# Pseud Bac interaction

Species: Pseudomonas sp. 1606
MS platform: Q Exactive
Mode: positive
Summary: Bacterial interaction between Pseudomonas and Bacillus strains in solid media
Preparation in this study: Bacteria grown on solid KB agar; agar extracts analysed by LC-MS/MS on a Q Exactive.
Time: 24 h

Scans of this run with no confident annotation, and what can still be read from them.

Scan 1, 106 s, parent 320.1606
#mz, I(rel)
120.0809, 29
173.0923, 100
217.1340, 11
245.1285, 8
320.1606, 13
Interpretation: Likely Phe-Pro-Gly, NC(Cc1ccccc1)C(=O)N1CCCC1C(=O)NCC(=O)O or a close isomer (C16H21N3O4, [M+H]+). Class: Carboxylic acids and derivatives. (p = 0.81).
Fragment ions: 320.1606 precursor; 245.1285 C14H17N2O2+ (loss of C2H5NO2); 217.1340 C13H17N2O+ (loss of C3H5NO3); 173.0923 C7H13N2O3+ (loss of C9H9NO); 120.0809 C8H10N+
Possible structures for C16H21N3O4 [M+H]+ (probability): 81% Phe-Pro-Gly, NC(Cc1ccccc1)C(=O)N1CCCC1C(=O)NCC(=O)O; 19% something else

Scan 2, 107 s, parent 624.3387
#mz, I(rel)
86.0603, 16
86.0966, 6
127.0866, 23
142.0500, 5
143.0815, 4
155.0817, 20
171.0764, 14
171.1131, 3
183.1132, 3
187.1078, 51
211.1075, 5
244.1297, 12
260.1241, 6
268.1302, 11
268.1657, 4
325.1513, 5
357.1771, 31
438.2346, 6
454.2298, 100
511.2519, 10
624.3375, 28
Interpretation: Likely formula C28H45N7O9 ([M+H]+, ion C28H46N7O9+). (p = 0.71).
Fragment ions: 624.3375 precursor; 511.2519 C22H35N6O8+ (loss of C6H11NO); 454.2298 C20H32N5O7+ (loss of C8H14N2O2); 438.2346 C20H32N5O6+ (loss of C8H14N2O3); 357.1771 C15H25N4O6+; 325.1513 C14H21N4O5+; 260.1241 C10H18N3O5+; 244.1297 C10H18N3O4+; 211.1075 C10H15N2O3+; 187.1078 C8H15N2O3+; 171.0764 C7H11N2O3+; 155.0817 C7H11N2O2+; 143.0815 C6H11N2O2+; 142.0500 C6H8NO3+; 127.0866 C6H11N2O+; 86.0966 C5H12N+; 86.0603 C4H8NO+

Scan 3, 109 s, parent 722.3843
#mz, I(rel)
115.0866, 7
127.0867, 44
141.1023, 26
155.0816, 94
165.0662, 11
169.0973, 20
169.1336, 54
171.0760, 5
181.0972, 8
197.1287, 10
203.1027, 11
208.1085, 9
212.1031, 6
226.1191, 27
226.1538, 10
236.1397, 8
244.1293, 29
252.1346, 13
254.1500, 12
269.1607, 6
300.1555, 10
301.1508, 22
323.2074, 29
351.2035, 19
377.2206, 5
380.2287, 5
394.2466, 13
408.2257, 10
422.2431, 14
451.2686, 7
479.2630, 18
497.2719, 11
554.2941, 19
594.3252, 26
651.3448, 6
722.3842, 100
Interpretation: Likely formula C32H51N9O10 ([M+H]+, ion C32H52N9O10+). (p = 0.78).
Fragment ions: 722.3842 precursor; 651.3448 C29H47N8O9+ (loss of C3H5NO); 594.3252 C27H44N7O8+ (loss of C5H8N2O2); 554.2941 C24H40N7O8+ (loss of C8H12N2O2); 497.2719 C22H37N6O7+; 451.2686 C25H39O7+; 422.2431 C25H32N3O3+; 377.2206 C20H25N8+; 301.1508 C12H21N4O5+; 300.1555 C13H22N3O5+; 254.1500 C12H20N3O3+; 252.1346 C12H18N3O3+; 244.1293 C10H18N3O4+; 236.1397 C12H18N3O2+; 226.1538 C9H18N6O+•; 226.1191 C10H16N3O3+; 212.1031 C9H14N3O3+; 208.1085 C10H14N3O2+; 203.1027 C8H15N2O4+; 197.1287 C10H17N2O2+; 181.0972 C9H13N2O2+; 171.0760 C7H11N2O3+; 169.1336 C9H17N2O+; 169.0973 C8H13N2O2+; 165.0662 C8H9N2O2+; 155.0816 C7H11N2O2+; 141.1023 C7H13N2O+; 127.0867 C6H11N2O+; 115.0866 C5H11N2O+

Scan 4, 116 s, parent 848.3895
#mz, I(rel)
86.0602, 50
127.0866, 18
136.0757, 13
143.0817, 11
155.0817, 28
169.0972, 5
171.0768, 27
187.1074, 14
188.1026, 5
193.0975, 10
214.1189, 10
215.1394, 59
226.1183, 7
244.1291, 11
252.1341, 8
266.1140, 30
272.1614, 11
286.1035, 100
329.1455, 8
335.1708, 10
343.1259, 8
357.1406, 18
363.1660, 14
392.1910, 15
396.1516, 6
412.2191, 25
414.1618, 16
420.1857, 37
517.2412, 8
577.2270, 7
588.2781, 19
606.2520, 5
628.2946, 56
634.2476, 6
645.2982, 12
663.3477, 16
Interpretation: Small ions: 171.0768 C7H11N2O3+, 169.0972 C8H13N2O2+, 155.0817 C7H11N2O2+, 143.0817 C6H11N2O2+, 136.0757 C8H10NO+, 127.0866 C6H11N2O+, 86.0602 C4H8NO+.

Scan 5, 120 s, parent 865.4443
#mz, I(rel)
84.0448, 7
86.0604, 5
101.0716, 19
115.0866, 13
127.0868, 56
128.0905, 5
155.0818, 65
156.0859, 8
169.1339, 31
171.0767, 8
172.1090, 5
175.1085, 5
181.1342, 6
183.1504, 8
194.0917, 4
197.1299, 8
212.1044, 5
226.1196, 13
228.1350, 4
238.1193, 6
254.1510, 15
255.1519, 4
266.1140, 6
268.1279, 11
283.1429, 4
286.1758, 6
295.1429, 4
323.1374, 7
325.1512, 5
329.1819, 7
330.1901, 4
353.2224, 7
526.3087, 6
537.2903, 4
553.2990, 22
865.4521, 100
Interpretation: Small ions: 171.0767 C7H11N2O3+, 169.1339 C9H17N2O+, 155.0818 C7H11N2O2+, 127.0868 C6H11N2O+, 115.0866 C5H11N2O+, 101.0716 C4H9N2O+, 86.0604 C4H8NO+, 84.0448 C4H6NO+.

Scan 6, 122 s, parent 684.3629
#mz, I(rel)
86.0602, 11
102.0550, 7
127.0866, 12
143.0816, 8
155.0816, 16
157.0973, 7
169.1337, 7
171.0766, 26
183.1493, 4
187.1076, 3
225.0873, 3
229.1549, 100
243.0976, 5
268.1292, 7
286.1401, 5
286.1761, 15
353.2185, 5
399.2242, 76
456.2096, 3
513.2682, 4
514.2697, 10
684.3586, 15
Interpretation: Small ions: 171.0766 C7H11N2O3+, 169.1337 C9H17N2O+, 157.0973 C7H13N2O2+, 155.0816 C7H11N2O2+, 143.0816 C6H11N2O2+, 127.0866 C6H11N2O+, 102.0550 C4H8NO2+, 86.0602 C4H8NO+.

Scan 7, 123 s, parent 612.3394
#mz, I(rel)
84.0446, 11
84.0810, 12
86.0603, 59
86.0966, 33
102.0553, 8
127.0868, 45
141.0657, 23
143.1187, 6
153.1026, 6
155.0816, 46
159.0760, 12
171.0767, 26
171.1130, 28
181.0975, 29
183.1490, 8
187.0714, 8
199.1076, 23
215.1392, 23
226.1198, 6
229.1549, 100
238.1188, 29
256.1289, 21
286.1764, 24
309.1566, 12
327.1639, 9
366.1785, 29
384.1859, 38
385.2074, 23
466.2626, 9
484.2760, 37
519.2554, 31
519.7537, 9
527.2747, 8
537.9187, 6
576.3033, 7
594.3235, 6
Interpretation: Small ions: 171.1130 C8H15N2O2+, 171.0767 C7H11N2O3+, 159.0760 C6H11N2O3+, 155.0816 C7H11N2O2+, 153.1026 C8H13N2O+, 141.0657 C6H9N2O2+, 127.0868 C6H11N2O+, 102.0553 C4H8NO2+, 86.0966 C5H12N+, 86.0603 C4H8NO+, 84.0810 C5H10N+, 84.0446 C4H6NO+.

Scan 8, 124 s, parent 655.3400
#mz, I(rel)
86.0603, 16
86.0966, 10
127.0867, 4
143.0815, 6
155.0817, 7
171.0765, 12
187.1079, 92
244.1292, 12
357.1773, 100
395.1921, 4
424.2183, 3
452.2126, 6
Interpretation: Ion formula probably C28H47N8O10+. (p = 0.58).
Fragment ions: 244.1292 C10H18N3O4+; 187.1079 C8H15N2O3+; 171.0765 C7H11N2O3+; 155.0817 C7H11N2O2+; 143.0815 C6H11N2O2+; 86.0966 C5H12N+; 86.0603 C4H8NO+

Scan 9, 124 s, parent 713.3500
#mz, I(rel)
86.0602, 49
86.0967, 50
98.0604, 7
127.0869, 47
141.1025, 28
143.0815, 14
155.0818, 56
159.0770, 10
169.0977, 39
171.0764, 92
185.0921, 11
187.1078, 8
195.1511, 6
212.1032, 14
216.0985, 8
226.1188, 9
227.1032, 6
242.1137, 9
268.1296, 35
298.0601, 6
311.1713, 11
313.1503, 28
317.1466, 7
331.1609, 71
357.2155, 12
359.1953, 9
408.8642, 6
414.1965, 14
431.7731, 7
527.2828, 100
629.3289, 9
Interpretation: Small ions: 171.0764 C7H11N2O3+, 169.0977 C8H13N2O2+, 159.0770 C6H11N2O3+, 155.0818 C7H11N2O2+, 143.0815 C6H11N2O2+, 141.1025 C7H13N2O+, 127.0869 C6H11N2O+, 98.0604 C5H8NO+, 86.0967 C5H12N+, 86.0602 C4H8NO+.

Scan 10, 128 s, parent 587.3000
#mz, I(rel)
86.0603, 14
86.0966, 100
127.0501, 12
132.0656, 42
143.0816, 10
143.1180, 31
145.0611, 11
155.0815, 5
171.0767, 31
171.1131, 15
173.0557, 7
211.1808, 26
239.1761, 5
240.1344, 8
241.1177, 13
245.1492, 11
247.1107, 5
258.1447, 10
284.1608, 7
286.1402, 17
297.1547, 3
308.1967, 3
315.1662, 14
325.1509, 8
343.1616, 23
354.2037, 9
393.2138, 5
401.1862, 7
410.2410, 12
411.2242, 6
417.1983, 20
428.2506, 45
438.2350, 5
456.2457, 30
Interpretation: Small ions: 173.0557 C6H9N2O4+, 171.1131 C8H15N2O2+, 171.0767 C7H11N2O3+, 155.0815 C7H11N2O2+, 145.0611 C5H9N2O3+, 143.1180 C7H15N2O+, 143.0816 C6H11N2O2+, 132.0656 C5H10NO3+, 127.0501 C5H7N2O2+, 86.0966 C5H12N+, 86.0603 C4H8NO+.

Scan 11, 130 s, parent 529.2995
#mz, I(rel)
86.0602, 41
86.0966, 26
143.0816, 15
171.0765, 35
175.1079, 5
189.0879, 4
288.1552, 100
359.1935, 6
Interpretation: Likely formula C23H40N6O8 ([M+H]+, ion C23H41N6O8+). (p = 0.73).
Fragment ions: 359.1935 C15H27N4O6+ (loss of C8H14N2O2); 288.1552 C12H22N3O5+; 175.1079 C7H15N2O3+; 171.0765 C7H11N2O3+; 143.0816 C6H11N2O2+; 86.0966 C5H12N+; 86.0602 C4H8NO+

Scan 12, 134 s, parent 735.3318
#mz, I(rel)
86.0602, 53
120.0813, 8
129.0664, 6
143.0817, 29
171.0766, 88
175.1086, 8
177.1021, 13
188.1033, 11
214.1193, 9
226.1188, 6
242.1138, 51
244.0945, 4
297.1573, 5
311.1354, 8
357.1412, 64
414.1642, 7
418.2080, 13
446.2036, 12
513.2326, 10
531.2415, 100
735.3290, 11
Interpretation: Likely formula C32H46N8O12 ([M+H]+, ion C32H47N8O12+). (p = 0.81).
Fragment ions: 735.3290 precursor; 531.2415 C21H35N6O10+; 311.1354 C13H19N4O5+; 297.1573 C14H17N8+; 242.1138 C10H16N3O4+; 226.1188 C10H16N3O3+; 214.1193 C9H16N3O3+; 188.1033 C7H14N3O3+; 177.1021 C10H13N2O+; 175.1086 C7H15N2O3+; 171.0766 C7H11N2O3+; 143.0817 C6H11N2O2+; 129.0664 C5H9N2O2+; 120.0813 C8H10N+; 86.0602 C4H8NO+
Possible structures for C32H46N8O12 [M+H]+ (probability): 14% CC(NC(=O)CNC(=O)C1CC(O)CN1C(=O)C(Cc1ccccc1)NC(=O)CN)C(=O)NC(CC(=O)O)C(=O)NCC(=O)NC(C(=O)O)C(C)C (in silico); 86% something else

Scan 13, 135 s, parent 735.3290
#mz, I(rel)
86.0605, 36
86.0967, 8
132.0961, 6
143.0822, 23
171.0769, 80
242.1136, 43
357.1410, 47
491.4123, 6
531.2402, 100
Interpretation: Likely formula C32H46N8O12 ([M+H]+, ion C32H47N8O12+). (p = 0.77).
Fragment ions: 531.2402 C21H35N6O10+; 242.1136 C10H16N3O4+; 171.0769 C7H11N2O3+; 143.0822 C6H11N2O2+; 86.0967 C5H12N+; 86.0605 C4H8NO+
Possible structures for C32H46N8O12 [M+H]+ (probability): 14% CC(NC(=O)CNC(=O)C1CC(O)CN1C(=O)C(Cc1ccccc1)NC(=O)CN)C(=O)NC(CC(=O)O)C(=O)NCC(=O)NC(C(=O)O)C(C)C (in silico); 86% something else

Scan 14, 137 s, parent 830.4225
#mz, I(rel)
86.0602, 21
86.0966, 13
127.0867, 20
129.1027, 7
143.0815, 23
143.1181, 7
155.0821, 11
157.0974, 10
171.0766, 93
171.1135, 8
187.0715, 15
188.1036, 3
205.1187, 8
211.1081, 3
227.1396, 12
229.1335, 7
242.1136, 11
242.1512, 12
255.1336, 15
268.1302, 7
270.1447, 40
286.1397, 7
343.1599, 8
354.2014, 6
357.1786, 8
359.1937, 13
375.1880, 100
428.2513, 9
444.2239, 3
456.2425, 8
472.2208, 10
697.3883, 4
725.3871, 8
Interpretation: Ion formula probably C35H60N9O14+. (p = 0.73).
Fragment ions: 357.1786 C16H21N8O2+; 343.1599 C13H27O10+; 286.1397 C12H20N3O5+; 270.1447 C12H20N3O4+; 255.1336 C12H19N2O4+; 242.1136 C10H16N3O4+; 229.1335 C14H17N2O+; 227.1396 C11H19N2O3+; 205.1187 C8H17N2O4+; 187.0715 C7H11N2O4+; 171.1135 C8H15N2O2+; 171.0766 C7H11N2O3+; 157.0974 C7H13N2O2+; 155.0821 C7H11N2O2+; 143.1181 C7H15N2O+; 143.0815 C6H11N2O2+; 129.1027 C6H13N2O+; 127.0867 C6H11N2O+; 86.0966 C5H12N+; 86.0602 C4H8NO+

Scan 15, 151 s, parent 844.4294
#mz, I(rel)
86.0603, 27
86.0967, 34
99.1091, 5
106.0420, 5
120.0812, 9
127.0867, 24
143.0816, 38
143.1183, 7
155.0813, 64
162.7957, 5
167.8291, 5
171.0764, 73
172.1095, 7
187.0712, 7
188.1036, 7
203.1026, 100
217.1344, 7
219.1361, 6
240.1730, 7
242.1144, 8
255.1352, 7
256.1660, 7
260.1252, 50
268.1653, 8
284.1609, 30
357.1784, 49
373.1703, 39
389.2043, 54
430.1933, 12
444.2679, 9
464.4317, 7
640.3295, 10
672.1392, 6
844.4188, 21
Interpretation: Small ions: 171.0764 C7H11N2O3+, 155.0813 C7H11N2O2+, 143.1183 C7H15N2O+, 143.0816 C6H11N2O2+, 127.0867 C6H11N2O+, 120.0812 C8H10N+, 86.0967 C5H12N+, 86.0603 C4H8NO+.
